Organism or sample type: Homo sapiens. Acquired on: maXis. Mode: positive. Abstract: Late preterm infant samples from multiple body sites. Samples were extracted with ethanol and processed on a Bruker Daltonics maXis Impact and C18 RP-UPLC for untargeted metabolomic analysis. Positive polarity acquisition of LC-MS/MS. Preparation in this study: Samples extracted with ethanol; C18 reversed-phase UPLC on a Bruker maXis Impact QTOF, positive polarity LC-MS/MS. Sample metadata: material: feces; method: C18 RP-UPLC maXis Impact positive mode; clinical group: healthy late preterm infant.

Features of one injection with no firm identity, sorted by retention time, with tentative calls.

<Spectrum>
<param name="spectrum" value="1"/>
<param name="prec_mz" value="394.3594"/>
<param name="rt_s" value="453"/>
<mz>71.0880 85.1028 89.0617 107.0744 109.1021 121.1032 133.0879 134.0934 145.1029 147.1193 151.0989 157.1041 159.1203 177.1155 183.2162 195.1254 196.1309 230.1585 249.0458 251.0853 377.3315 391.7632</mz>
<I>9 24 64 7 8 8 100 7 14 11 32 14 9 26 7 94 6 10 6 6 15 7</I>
<ann>"" "C6H13+" "" "" "C8H13+" "C9H13+" "" "" "C11H13+" "C11H15+" "C6H15O4+" "" "" "" "" "C8H19O5+" "" "" "" "" "C21H45O5+ (NH3 lost)" ""</ann>
</Spectrum>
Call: Ion C21H48NO5+, likely [M+NH4]+ of C21H44O5; structure open. A better scan would help confirm this. Confidence 0.89.
Chance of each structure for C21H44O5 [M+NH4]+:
0.12 2-[2-[2-(2-tridecoxyethoxy)ethoxy]ethoxy]ethanol, CCCCCCCCCCCCCOCCOCCOCCOCCO
0.06 2-[2-[2-(2-tridecan-7-yloxyethoxy)ethoxy]ethoxy]ethanol, CCCCCCC(CCCCCC)OCCOCCOCCOCCO
0.04 CCCCCCCCCCCC(C)OCCOCCOCCOCCO (in silico)
0.78 none of these

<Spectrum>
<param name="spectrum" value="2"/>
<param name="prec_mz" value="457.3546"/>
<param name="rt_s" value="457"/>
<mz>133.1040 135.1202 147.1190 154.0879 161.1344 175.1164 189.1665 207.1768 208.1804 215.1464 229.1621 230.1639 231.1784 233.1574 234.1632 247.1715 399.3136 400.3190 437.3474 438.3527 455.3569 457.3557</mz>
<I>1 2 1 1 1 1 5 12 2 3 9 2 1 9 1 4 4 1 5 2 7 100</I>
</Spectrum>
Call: Tentative composition C24H50NaO6+. This ion alone may not settle the call.

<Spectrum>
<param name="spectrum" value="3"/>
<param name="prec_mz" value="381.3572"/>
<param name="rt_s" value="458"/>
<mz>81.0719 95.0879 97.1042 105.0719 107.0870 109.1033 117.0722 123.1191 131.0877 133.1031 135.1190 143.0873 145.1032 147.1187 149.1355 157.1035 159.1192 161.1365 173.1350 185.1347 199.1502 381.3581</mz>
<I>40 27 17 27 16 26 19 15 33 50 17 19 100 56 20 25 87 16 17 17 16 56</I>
<ann>"C6H9+" "" "" "C8H9+" "C8H11+" "C8H13+" "C9H9+" "C9H15+" "C10H11+" "C10H13+" "C10H15+" "C11H11+" "C11H13+" "C11H15+" "" "C12H13+" "C12H15+" "" "C13H17+" "C14H17+" "C15H19+" ""</ann>
</Spectrum>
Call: Ion C28H45+, likely [M+H-2H2O]+ of C28H48O2; structure open. Confidence 0.72.

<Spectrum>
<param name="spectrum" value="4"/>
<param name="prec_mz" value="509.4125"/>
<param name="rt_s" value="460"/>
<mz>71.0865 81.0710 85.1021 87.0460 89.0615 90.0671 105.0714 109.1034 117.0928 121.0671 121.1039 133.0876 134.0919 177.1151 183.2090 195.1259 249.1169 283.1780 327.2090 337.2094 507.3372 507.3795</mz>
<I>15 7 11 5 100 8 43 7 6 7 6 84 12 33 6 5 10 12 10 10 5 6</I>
<ann>"C5H11+" "C6H9+" "C6H13+" "C4H7O2+" "" "" "C8H9+" "C8H13+" "C6H13O2+" "C8H9O+" "" "" "" "" "" "" "" "C12H27O7+" "" "" "" ""</ann>
</Spectrum>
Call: Ion C27H57O8+, likely [M+H]+ of C27H56O8; structure open. A better scan would help confirm this. Confidence 0.79.
Chance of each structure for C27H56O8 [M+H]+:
0.09 CCCCCCCCCCCCCOCCOCCOCCOCCOCCOCCOCCO
0.07 CC(C)CCCCCCCCCCOCCOCCOCCOCCOCCOCCOCCO
0.84 none of these

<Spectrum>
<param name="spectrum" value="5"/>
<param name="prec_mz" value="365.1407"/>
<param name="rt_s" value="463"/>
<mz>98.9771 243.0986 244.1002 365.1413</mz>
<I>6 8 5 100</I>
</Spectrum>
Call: Tentative composition C20H22NaO5+. A better scan would help confirm this.

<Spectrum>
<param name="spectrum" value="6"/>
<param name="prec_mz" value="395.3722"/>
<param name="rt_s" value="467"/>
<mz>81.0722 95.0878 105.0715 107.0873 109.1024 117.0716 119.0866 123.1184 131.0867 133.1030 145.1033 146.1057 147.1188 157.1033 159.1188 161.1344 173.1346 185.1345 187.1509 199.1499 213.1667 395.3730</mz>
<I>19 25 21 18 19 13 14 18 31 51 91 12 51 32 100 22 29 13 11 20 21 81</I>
<ann>"" "C7H11+" "C8H9+" "C8H11+" "C8H13+" "C9H9+" "C9H11+" "C9H15+" "C10H11+" "C10H13+" "C11H13+" "" "C11H15+" "C12H13+" "C12H15+" "C12H17+" "C13H17+" "C14H17+" "C14H19+" "C15H19+" "C16H21+" "C29H47+ precursor"</ann>
</Spectrum>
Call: Tentative composition C29H47+. Class: Steroids and steroid derivatives. Confidence 0.88.
Chance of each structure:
0.19 Ikshusterol, CCC(CCC(C)C1CCC2C3C(O)C=C4CC(O)CCC4(C)C3CCC12C)C(C)C as [M+H-2H2O]+
0.04 Stigmast-4-ene-3,6-diol, CCC(CCC(C)C1CCC2C3CC(O)C4=CC(O)CCC4(C)C3CCC12C)C(C)C as [M+H-2H2O]+
0.04 CCC(CCC(C)C1CCC2C3C=CC4=CC=CCC4(C)C3CCC12C)C(C)C as [M+H]+
0.73 none of these

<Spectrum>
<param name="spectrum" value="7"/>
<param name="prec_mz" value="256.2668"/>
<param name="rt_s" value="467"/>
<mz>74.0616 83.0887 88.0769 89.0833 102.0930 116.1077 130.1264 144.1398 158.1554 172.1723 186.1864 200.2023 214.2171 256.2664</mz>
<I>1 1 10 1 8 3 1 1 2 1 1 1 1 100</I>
<ann>"C3H8NO+" "" "C4H10NO+" "" "C5H12NO+" "C6H14NO+" "" "C8H18NO+" "C9H20NO+ (C7H14 lost)" "C10H22NO+ (C6H12 lost)" "C11H24NO+ (C5H10 lost)" "C12H26NO+ (C4H8 lost)" "C13H28NO+ (C3H6 lost)" "C16H34NO+ precursor"</ann>
</Spectrum>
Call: Ion C16H34NO+, likely [M+H]+ of C16H33NO; structure open. A better scan would help confirm this. Confidence 0.80.
Chance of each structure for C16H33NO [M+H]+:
0.35 N-octyloctanamide, CCCCCCCCNC(=O)CCCCCCC
0.05 Palmitamide, CCCCCCCCCCCCCCCC(N)=O
0.05 N-dodecylbutanamide, CCCCCCCCCCCCNC(=O)CCC
0.04 N-tetradecylacetamide, CCCCCCCCCCCCCCNC(C)=O
0.51 none of these

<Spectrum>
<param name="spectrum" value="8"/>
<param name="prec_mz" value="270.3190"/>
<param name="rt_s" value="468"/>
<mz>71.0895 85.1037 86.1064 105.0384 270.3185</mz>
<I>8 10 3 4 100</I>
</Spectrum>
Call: Tentative composition C18H40N+. A better scan would help confirm this.
